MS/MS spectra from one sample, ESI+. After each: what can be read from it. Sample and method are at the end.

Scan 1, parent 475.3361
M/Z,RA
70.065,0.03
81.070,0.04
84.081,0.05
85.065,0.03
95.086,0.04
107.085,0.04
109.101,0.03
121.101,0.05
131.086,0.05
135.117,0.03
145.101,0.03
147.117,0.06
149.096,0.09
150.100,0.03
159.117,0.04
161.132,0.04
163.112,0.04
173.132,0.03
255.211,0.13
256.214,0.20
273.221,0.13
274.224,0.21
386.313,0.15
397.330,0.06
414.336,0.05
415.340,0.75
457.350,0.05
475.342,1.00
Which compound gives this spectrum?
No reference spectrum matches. Formula: undetermined. Low-mass fragments fit 163.112 C11H15O+, 149.096 C10H13O+, 147.117 C11H15+, 131.086 C10H11+, 107.085 C8H11+, 95.086 C7H11+, 84.081 C5H10N+, 81.070 C6H9+. Elutes at 305 s.

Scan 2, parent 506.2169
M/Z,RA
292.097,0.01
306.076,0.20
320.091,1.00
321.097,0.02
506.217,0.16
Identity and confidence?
Tentative composition C29H32NO7+. Elutes at 304 s.
Peak formulas, by exact mass: m/z 506.217 precursor | m/z 320.091 C19H14NO4+ (C10H18O3 lost) | m/z 306.076 C18H12NO4+

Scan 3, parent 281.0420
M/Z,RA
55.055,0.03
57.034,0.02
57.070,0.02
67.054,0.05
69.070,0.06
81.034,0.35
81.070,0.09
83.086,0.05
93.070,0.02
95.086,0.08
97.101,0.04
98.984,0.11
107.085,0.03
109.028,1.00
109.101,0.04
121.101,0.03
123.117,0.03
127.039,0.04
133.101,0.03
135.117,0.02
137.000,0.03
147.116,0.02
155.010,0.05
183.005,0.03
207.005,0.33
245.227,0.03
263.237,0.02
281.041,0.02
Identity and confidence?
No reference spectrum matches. Tentative formulas, best first: C9H14O8P+ 0.57; C14H10NaO5+ 0.13. The first would be C9H13O8P as [M+H]+. Assuming C9H14O8P+: assigned ions: 207.005 C6H8O6P+, 155.010 C3H8O5P+, 109.028 C6H5O2+, 98.984 H4O4P+, 95.086 C7H11+, 83.086 C6H11+, 81.070 C6H9+, 81.034 C5H5O+, 69.070 C5H9+, 67.054 C5H7+. Elutes at 400 s.

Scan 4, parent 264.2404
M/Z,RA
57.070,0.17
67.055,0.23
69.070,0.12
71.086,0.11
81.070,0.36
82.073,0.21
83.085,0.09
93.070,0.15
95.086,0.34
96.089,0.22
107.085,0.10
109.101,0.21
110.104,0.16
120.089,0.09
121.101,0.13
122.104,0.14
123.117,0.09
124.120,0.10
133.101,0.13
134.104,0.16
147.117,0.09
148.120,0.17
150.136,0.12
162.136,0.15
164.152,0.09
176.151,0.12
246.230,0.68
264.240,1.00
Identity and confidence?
Ion formula C18H31O+; adduct and structure open. Class: Fatty Acyls. What was isolated is the M+1 isotope of that ion. Elutes at 416 s.

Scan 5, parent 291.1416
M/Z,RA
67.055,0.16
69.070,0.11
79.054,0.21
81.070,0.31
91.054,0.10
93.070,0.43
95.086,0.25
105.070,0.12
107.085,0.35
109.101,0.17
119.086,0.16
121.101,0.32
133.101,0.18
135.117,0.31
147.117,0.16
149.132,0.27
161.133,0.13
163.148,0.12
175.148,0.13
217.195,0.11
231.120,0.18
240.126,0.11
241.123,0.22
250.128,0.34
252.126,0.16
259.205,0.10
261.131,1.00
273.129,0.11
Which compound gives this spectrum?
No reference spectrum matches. Tentative formulas, best first: C17H23O2S+ 0.74. Assuming C17H23O2S+: main product ions: 261.131 C16H21OS+, 231.120 C15H19S+, 175.148 C13H19+, 163.148 C12H19+, 161.133 C12H17+, 149.132 C11H17+, 147.117 C11H15+, 133.101 C10H13+, 119.086 C9H11+, 109.101 C8H13+, 107.085 C8H11+, 105.070 C8H9+, 95.086 C7H11+, 93.070 C7H9+, 91.054 C7H7+, 81.070 C6H9+, 79.054 C6H7+, 69.070 C5H9+, 67.055 C5H7+. Losses from the precursor: CH2O to 261.131, C2H4O2 to 231.120. Elutes at 370 s.

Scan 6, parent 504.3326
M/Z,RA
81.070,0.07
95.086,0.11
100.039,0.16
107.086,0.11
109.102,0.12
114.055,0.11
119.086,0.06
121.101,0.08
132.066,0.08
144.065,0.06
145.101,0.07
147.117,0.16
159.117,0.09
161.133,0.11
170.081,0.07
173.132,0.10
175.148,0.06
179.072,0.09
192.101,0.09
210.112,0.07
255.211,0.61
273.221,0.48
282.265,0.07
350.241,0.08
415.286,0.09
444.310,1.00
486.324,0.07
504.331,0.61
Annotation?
Likely formula C29H45NO6 ([M+H]+, ion C29H46NO6+). Class: Steroids and steroid derivatives. Elutes at 295 s.
Ranked candidates for C29H45NO6 [M+H]+: CC(=O)OC1CC(C(=O)O)CNC12OC1CC3C4CCC5CC(O)CCC5(C)C4CCC3(C)C1C2C (in silico): 11% | not listed: 89%
Peak formulas, by exact mass: m/z 504.331 precursor | m/z 444.310 C27H42NO4+ (C2H4O2 lost) | m/z 273.221 C19H29O+ | m/z 255.211 C19H27+ | m/z 210.112 C11H16NO3+ | m/z 192.101 C11H14NO2+ | m/z 175.148 C13H19+ | m/z 173.132 C13H17+ | m/z 170.081 C8H12NO3+ | m/z 161.133 C12H17+ | m/z 159.117 C12H15+ | m/z 147.117 C11H15+ | m/z 145.101 C11H13+ | m/z 144.065 C6H10NO3+ | m/z 132.066 C5H10NO3+ | m/z 119.086 C9H11+ | m/z 114.055 C5H8NO2+ | m/z 109.102 C8H13+ | m/z 107.086 C8H11+ | m/z 100.039 C4H6NO2+ | m/z 95.086 C7H11+ | m/z 81.070 C6H9+

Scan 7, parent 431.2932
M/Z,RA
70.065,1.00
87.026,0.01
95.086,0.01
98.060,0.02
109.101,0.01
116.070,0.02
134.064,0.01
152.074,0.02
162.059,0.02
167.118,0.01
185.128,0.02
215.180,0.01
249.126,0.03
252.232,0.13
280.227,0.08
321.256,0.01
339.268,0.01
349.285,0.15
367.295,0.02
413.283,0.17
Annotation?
Tentative composition C22H43N2O4S+. Elutes at 324 s.
Peak formulas, by exact mass: m/z 413.283 C22H41N2O3S+ (H2O lost) | m/z 349.285 C21H37N2O2+ (CH6O2S lost) | m/z 280.227 C17H30NO2+ (C5H13NO2S lost) | m/z 252.232 C16H30NO+ (C6H13NO3S lost) | m/z 70.065 C4H8N+

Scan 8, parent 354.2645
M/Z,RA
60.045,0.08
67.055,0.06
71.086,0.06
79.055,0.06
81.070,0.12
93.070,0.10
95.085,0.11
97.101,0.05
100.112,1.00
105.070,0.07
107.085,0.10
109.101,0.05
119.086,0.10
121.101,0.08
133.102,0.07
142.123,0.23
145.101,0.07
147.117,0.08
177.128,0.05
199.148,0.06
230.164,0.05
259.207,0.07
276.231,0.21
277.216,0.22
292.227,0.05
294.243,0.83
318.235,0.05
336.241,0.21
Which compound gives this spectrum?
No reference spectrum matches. Tentative formulas, best first: C20H36NO4+ 0.51. Assuming C20H36NO4+: main product ions: 294.243 C18H32NO2+, 292.227 C18H30NO2+, 277.216 C18H29O2+, 276.231 C18H30NO+, 177.128 C12H17O+, 147.117 C11H15+, 145.101 C11H13+, 133.102 C10H13+, 119.086 C9H11+, 109.101 C8H13+, 107.085 C8H11+, 105.070 C8H9+, 97.101 C7H13+, 95.085 C7H11+, 93.070 C7H9+, 81.070 C6H9+, 79.055 C6H7+, 71.086 C5H11+, 67.055 C5H7+. Losses from the precursor: C2H4O2 to 294.243. Elutes at 331 s.

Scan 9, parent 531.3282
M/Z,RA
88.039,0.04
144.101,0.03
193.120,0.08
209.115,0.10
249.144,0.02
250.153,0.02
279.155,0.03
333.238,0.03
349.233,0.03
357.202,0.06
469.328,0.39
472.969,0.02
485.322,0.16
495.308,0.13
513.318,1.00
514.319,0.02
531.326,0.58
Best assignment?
Tentative composition C29H48NaO7+. This ion alone may not settle the call. Elutes at 345 s.
Peak formulas, by exact mass: m/z 531.326 precursor | m/z 513.318 C29H46NaO6+ (H2O lost) | m/z 469.328 C28H46NaO4+ (CH2O3 lost) | m/z 209.115 C10H18NaO3+ | m/z 193.120 C10H18NaO2+

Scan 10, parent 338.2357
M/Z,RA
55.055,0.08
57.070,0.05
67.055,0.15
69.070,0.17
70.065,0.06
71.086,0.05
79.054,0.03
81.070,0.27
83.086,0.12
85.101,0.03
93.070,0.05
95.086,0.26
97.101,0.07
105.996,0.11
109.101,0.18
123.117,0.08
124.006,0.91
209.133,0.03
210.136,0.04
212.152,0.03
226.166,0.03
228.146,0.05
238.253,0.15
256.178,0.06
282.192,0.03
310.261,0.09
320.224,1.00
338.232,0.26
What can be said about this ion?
Likely formula C16H35NO4S ([M+H]+, ion C16H36NO4S+). Class: Organic sulfonic acids and derivatives. Elutes at 329 s.
Ranked candidates for C16H35NO4S [M+H]+: CCCCCCCCCCCCCC(O)C(N)CS(=O)(=O)O (in silico): 14% | CCCCCCCCCCCCC(O)CC(N)CS(=O)(=O)O (in silico): 4% | not listed: 82%
Peak formulas, by exact mass: m/z 338.232 precursor | m/z 238.253 C16H32N+ (H4O4S lost) | m/z 124.006 C2H6NO3S+ | m/z 123.117 C9H15+ | m/z 109.101 C8H13+ | m/z 105.996 C2H4NO2S+ | m/z 97.101 C7H13+ | m/z 95.086 C7H11+ | m/z 93.070 C7H9+ | m/z 83.086 C6H11+ | m/z 81.070 C6H9+ | m/z 71.086 C5H11+ | m/z 70.065 C4H8N+ | m/z 69.070 C5H9+ | m/z 67.055 C5H7+ | m/z 57.070 C4H9+ | m/z 55.055 C4H7+

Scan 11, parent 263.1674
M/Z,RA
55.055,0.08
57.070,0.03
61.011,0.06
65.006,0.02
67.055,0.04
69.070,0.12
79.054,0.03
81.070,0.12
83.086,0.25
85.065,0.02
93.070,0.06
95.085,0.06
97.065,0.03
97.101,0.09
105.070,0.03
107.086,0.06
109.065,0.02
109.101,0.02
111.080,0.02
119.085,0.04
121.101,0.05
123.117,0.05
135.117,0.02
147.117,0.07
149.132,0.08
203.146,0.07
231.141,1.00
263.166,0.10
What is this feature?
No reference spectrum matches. Tentative formulas, best first: C13H27O3S+ 0.86. The first would be C13H26O3S as [M+H]+. Assuming C13H27O3S+: fragment formulas: 231.141 C12H23O2S+, 203.146 C11H23OS+, 149.132 C11H17+, 147.117 C11H15+, 123.117 C9H15+, 107.086 C8H11+, 97.101 C7H13+, 95.085 C7H11+, 93.070 C7H9+, 83.086 C6H11+, 81.070 C6H9+, 69.070 C5H9+, 67.055 C5H7+, 61.011 C2H5S+, 55.055 C4H7+. Losses from the precursor: CH4O to 231.141. Elutes at 288 s.

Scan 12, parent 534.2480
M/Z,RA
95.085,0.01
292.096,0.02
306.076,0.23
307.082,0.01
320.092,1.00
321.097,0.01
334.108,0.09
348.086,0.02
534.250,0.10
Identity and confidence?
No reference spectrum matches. Tentative formulas, best first: C31H36NO7+ 0.82; C23H40N3O9S+ 0.11. The first would be C31H35NO7 as [M+H]+. Assuming C31H36NO7+: fragment formulas: 334.108 C20H16NO4+, 320.092 C19H14NO4+, 306.076 C18H12NO4+. Elutes at 326 s.

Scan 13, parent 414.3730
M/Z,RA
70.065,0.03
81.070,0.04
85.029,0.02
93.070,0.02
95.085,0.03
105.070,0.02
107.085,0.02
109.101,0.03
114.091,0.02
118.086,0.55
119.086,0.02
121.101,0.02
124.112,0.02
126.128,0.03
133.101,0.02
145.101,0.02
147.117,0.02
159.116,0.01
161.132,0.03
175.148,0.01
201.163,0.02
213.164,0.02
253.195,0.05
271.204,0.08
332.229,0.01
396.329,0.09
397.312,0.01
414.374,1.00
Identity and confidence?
Tentative composition C28H48NO+. The call may need more than this one scan. Elutes at 299 s.

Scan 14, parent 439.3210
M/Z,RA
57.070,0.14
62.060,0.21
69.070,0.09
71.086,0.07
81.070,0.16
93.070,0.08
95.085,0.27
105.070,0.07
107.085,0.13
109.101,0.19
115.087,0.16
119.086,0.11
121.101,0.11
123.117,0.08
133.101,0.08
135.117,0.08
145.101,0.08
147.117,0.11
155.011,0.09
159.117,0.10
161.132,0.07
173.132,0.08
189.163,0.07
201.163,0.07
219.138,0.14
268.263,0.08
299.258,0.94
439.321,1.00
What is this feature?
Tentative composition C29H43O3+. Elutes at 355 s.
Peak formulas, by exact mass: m/z 439.321 precursor | m/z 299.258 C18H35O3+ (C11H8 lost) | m/z 219.138 C14H19O2+ | m/z 201.163 C15H21+ | m/z 189.163 C14H21+ | m/z 173.132 C13H17+ | m/z 161.132 C12H17+ | m/z 159.117 C12H15+ | m/z 147.117 C11H15+ | m/z 145.101 C11H13+ | m/z 133.101 C10H13+ | m/z 123.117 C9H15+ | m/z 119.086 C9H11+ | m/z 109.101 C8H13+ | m/z 107.085 C8H11+ | m/z 105.070 C8H9+ | m/z 95.085 C7H11+ | m/z 93.070 C7H9+ | m/z 81.070 C6H9+ | m/z 71.086 C5H11+ | m/z 69.070 C5H9+ | m/z 57.070 C4H9+

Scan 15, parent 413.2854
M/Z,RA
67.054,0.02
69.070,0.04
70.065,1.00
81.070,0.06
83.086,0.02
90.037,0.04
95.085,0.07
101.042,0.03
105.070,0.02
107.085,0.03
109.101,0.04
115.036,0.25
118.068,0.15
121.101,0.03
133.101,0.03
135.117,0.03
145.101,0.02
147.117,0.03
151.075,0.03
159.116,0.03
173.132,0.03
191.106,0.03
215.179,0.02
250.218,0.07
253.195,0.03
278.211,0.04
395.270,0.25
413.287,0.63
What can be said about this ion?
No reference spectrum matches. Formula: undetermined. Low-mass fragments fit 95.085 C7H11+, 81.070 C6H9+, 70.065 C4H8N+. Often a marker: 70.065 (proline immonium); isomers are possible. Elutes at 366 s.

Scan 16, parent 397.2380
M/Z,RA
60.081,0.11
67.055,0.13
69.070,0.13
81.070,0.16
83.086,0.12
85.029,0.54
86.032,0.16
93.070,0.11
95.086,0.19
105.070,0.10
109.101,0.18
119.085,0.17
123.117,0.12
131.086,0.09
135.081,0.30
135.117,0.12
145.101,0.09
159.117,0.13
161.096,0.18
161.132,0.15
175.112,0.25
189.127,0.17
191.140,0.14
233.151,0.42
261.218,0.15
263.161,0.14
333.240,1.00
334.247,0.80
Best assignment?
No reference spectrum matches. Formula: undetermined. Low-mass fragments fit 161.132 C12H17+, 159.117 C12H15+, 145.101 C11H13+, 135.081 C9H11O+, 131.086 C10H11+, 123.117 C9H15+, 119.085 C9H11+, 109.101 C8H13+, 105.070 C8H9+, 95.086 C7H11+, 93.070 C7H9+, 85.029 C4H5O2+, 83.086 C6H11+, 81.070 C6H9+, 69.070 C5H9+, 67.055 C5H7+, 60.081 C3H10N+. Often a marker: 85.029 (the acylcarnitine marker); isomers are possible. Elutes at 364 s.

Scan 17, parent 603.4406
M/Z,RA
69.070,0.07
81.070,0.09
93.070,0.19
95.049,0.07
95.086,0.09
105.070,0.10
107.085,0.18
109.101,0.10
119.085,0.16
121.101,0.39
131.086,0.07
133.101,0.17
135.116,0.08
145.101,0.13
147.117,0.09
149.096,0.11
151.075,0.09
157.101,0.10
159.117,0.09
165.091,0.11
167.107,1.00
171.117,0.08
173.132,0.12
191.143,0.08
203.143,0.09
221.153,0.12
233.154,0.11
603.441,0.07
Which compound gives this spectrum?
Tentative composition C40H59O4+. This ion alone may not settle the call. Elutes at 410 s.
Peak formulas, by exact mass: m/z 603.441 precursor | m/z 233.154 C15H21O2+ | m/z 221.153 C14H21O2+ | m/z 203.143 C14H19O+ | m/z 191.143 C13H19O+ | m/z 173.132 C13H17+ | m/z 171.117 C13H15+ | m/z 167.107 C10H15O2+ | m/z 165.091 C10H13O2+ | m/z 159.117 C12H15+ | m/z 157.101 C12H13+ | m/z 151.075 C9H11O2+ | m/z 149.096 C10H13O+ | m/z 147.117 C11H15+ | m/z 145.101 C11H13+ | m/z 133.101 C10H13+ | m/z 131.086 C10H11+ | m/z 119.085 C9H11+ | m/z 109.101 C8H13+ | m/z 107.085 C8H11+ | m/z 105.070 C8H9+ | m/z 95.086 C7H11+ | m/z 95.049 C6H7O+ | m/z 93.070 C7H9+ | m/z 81.070 C6H9+ | m/z 69.070 C5H9+

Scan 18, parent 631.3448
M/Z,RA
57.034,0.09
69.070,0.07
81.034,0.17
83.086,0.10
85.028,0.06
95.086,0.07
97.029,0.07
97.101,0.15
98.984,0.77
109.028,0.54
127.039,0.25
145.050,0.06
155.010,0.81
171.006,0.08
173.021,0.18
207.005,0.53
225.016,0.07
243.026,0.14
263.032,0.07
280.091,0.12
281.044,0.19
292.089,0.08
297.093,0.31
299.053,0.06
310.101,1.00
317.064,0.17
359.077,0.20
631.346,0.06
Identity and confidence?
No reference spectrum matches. Formula: undetermined. Low-mass fragments fit 145.050 C6H9O4+, 127.039 C6H7O3+, 109.028 C6H5O2+, 97.101 C7H13+, 97.029 C5H5O2+, 95.086 C7H11+, 85.028 C4H5O2+, 83.086 C6H11+, 81.034 C5H5O+, 69.070 C5H9+. Elutes at 387 s.

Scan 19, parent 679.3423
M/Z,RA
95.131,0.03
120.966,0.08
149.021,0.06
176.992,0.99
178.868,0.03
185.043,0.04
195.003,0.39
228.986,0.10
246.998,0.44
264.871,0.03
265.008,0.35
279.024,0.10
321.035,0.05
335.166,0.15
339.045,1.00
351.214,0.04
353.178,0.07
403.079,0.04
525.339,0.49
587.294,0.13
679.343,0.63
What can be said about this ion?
Tentative composition C30H57NaO13P+. Elutes at 401 s.
Peak formulas, by exact mass: m/z 679.343 precursor | m/z 587.294 C27H49NaO10P+ (C3H8O3 lost) | m/z 525.339 C27H50NaO8+ (C3H7O5P lost) | m/z 351.214 C18H32NaO5+ | m/z 339.045 C9H17NaO10P+ | m/z 321.035 C9H15NaO9P+ | m/z 279.024 C7H13NaO8P+ | m/z 265.008 C6H11NaO8P+ | m/z 246.998 C6H9NaO7P+ | m/z 228.986 C6H7NaO6P+ | m/z 195.003 C3H9NaO6P+ | m/z 176.992 C3H7NaO5P+ | m/z 149.021 C6H6NaO3+

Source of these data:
Source given for the study: environmental samples
Mass spectrometer: Q Exactive
Preparation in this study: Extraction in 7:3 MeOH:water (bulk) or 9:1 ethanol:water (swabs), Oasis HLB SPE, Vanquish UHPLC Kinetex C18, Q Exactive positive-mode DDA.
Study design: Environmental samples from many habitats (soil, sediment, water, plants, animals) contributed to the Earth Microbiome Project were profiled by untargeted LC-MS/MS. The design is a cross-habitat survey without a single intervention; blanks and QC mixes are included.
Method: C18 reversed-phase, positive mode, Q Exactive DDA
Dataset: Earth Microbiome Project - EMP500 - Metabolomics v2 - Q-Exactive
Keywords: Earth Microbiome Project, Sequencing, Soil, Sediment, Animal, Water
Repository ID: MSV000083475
